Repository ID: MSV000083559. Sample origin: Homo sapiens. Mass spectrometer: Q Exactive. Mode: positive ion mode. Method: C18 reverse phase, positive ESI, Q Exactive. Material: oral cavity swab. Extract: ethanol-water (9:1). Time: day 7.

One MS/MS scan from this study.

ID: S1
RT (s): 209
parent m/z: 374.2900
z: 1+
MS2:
Peak: 293.2107 / 100 [C18H29O3+]
Peak: 89.0598 / 97
Peak: 69.0703 / 94 [C5H9+]
Peak: 83.0858 / 63 [C6H11+]
Peak: 95.0856 / 61 [C7H11+]
Peak: 97.1014 / 55 [C7H13+]
Peak: 71.0859 / 49 [C5H11+]
Peak: 111.1170 / 46 [C8H15+]
Peak: 81.0702 / 44 [C6H9+]
Peak: 109.1014 / 43 [C8H13+]
END
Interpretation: C20H40NO5+; most likely C20H36O5 as [M+NH4]+. No structure assigned.
